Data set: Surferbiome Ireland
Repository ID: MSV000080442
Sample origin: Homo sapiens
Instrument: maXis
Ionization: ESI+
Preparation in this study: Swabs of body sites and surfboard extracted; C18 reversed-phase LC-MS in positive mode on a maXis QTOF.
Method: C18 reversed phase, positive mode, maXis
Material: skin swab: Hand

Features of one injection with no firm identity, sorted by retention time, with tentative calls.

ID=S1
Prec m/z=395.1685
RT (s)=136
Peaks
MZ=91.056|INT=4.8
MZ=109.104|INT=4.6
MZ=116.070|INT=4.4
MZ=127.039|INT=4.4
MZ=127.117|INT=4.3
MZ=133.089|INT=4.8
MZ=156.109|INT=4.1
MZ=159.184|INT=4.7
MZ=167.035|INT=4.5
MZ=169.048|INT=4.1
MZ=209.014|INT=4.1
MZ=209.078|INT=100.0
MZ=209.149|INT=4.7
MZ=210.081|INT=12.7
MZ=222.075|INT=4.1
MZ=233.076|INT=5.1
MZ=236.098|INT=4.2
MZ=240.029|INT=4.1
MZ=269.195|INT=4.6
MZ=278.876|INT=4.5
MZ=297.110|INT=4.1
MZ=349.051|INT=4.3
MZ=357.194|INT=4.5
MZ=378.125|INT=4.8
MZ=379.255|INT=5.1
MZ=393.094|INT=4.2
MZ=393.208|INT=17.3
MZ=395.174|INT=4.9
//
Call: Ion formula probably C18H28NaO8+. Estimated probability 0.67.

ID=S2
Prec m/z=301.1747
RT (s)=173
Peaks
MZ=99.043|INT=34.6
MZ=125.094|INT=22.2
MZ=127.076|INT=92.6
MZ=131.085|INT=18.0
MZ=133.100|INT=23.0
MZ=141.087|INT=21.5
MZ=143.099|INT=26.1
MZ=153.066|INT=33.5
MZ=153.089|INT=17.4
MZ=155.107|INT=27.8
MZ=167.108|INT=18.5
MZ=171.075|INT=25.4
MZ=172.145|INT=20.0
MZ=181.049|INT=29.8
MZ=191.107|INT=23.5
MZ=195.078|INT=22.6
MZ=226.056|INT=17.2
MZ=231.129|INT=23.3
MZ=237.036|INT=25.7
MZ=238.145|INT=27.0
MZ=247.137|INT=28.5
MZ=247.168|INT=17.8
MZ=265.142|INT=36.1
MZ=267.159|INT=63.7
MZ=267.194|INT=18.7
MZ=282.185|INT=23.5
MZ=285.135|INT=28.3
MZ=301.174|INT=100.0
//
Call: By mass alone: 155.107 C9H15O2+, 131.085 C10H11+.

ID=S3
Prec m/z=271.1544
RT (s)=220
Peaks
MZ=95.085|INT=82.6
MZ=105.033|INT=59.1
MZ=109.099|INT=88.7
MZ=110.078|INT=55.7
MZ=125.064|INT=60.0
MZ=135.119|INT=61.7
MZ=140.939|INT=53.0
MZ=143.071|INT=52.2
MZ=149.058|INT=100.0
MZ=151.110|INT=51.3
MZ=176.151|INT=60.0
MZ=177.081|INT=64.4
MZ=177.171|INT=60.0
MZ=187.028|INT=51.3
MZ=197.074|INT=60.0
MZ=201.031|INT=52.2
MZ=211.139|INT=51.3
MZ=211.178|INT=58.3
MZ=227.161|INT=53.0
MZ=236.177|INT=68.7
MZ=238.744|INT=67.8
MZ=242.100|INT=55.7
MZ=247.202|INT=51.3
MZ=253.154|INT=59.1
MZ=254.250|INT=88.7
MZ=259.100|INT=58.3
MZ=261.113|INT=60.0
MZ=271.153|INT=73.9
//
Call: Ion formula probably C14H23O5+. Much of the strong signal is not assigned to this ion.

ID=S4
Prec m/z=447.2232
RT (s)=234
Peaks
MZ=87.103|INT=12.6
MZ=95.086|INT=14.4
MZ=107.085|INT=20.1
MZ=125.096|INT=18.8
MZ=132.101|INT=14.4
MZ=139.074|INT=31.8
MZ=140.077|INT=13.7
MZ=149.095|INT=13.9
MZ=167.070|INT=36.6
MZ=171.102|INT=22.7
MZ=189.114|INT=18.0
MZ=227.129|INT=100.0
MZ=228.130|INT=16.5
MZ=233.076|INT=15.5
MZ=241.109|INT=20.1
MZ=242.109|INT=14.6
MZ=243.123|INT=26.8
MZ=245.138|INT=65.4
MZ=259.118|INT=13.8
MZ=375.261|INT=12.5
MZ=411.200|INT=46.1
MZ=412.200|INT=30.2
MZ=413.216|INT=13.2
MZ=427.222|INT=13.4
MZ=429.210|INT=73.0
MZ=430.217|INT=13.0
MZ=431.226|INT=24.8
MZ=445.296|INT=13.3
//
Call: Losses from the precursor: H2O to 429.210, 2 H2O to 411.200. Ion formula probably C21H35O10+. This scan alone may not settle the call. Estimated probability 0.79.

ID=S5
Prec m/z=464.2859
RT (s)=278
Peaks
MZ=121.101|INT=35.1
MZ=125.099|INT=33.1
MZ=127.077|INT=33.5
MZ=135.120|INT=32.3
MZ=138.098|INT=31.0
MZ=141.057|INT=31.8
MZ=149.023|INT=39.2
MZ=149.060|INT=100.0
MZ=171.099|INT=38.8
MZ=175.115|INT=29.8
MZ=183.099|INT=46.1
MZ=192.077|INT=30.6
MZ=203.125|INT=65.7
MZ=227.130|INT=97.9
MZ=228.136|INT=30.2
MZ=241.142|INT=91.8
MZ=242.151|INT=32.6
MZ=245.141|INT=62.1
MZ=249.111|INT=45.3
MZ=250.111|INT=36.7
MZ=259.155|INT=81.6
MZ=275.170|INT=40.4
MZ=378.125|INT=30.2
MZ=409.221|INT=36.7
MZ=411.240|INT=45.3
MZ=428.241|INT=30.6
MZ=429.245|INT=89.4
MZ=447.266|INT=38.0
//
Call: Ion formula probably C22H42NO9+. The call may need more than this one scan.

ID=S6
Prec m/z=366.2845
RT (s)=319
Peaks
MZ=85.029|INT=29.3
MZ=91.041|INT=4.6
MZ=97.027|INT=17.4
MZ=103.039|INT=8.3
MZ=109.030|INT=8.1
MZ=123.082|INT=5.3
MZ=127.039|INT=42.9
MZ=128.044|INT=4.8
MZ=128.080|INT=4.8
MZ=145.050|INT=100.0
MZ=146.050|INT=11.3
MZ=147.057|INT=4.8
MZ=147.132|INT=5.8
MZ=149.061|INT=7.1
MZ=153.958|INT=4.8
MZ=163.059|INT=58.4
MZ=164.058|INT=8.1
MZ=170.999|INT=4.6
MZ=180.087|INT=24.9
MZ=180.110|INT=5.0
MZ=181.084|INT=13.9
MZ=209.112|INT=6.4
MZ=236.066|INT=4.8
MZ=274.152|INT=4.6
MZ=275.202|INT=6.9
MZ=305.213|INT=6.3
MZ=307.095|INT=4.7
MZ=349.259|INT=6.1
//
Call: By mass alone: 103.039 C4H7O3+, 85.029 C4H5O2+.

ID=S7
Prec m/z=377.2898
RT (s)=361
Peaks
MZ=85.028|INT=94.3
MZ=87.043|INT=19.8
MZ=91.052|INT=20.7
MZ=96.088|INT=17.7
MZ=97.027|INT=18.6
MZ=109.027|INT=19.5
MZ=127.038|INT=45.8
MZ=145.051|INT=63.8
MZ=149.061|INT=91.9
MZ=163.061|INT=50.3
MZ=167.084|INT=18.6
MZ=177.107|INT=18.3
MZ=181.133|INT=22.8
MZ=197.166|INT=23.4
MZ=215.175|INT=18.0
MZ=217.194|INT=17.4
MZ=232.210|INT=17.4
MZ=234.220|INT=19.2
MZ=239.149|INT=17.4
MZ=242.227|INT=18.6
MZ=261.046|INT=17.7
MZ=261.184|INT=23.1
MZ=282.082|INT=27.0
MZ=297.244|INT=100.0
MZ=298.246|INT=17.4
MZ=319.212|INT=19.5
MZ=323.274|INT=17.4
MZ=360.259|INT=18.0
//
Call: Peaks explained: 297.244 C18H33O3+, 149.061 C9H9O2+, 85.028 C4H5O2+. Ion formula probably C20H41O6+.

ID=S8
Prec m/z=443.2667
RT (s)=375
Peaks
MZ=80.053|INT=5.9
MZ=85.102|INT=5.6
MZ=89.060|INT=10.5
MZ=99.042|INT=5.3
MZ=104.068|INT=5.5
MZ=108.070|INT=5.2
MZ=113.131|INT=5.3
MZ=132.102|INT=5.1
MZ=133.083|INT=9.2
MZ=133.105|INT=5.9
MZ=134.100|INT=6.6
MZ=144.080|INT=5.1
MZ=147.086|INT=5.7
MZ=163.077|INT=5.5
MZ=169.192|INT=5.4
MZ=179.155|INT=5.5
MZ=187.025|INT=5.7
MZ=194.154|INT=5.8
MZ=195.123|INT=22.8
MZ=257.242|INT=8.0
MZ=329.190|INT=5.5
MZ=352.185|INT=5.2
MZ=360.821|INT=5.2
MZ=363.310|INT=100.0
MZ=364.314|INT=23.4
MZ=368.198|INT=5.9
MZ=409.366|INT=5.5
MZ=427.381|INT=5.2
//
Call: Losses from the precursor: SO3 to 363.310. By mass alone: 144.080 C10H10N+, 89.060 C4H9O2+, 85.102 C6H13+.

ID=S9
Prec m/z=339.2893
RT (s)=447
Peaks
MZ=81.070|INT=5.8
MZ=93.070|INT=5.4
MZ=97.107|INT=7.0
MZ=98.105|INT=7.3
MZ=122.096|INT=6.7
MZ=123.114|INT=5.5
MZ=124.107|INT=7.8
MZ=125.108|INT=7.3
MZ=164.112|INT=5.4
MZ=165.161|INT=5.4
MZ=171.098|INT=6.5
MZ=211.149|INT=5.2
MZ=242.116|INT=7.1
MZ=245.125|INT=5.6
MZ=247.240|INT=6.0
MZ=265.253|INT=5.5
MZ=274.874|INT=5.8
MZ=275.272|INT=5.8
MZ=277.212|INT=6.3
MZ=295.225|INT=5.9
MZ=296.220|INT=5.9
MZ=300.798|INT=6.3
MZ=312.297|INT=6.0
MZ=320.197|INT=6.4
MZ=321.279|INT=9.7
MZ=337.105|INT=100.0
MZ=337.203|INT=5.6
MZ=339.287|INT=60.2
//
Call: Ion formula probably C21H39O3+.

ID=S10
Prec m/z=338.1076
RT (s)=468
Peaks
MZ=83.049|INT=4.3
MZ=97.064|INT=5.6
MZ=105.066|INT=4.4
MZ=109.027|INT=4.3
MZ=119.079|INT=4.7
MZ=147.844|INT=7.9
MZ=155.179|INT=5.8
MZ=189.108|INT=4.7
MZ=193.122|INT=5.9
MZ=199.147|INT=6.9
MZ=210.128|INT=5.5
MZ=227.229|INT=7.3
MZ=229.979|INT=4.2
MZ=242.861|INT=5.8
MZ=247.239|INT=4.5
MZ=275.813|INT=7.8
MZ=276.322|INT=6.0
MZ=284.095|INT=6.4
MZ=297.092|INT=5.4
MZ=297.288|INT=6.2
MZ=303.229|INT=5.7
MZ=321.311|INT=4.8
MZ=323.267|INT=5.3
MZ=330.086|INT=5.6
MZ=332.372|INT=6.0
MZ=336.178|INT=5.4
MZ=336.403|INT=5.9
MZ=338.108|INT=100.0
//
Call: Ion formula probably C12H20NO10+. Possibly formed in the source.

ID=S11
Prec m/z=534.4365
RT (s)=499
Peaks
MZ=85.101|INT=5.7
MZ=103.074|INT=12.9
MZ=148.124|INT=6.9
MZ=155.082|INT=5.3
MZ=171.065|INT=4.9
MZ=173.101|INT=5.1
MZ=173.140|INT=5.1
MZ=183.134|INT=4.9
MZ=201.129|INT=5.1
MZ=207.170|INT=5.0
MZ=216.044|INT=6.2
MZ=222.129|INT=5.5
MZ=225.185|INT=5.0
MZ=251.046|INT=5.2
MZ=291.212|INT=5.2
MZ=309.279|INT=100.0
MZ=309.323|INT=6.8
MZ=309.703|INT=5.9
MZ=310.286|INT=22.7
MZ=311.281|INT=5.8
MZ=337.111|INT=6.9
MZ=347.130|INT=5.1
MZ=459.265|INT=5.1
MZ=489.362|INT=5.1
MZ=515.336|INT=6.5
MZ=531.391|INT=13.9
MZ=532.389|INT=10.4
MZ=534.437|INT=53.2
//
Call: By mass alone: 85.101 C6H13+. Candidate ion formulas, none certain: C33H60NO2S+, score 0.08.
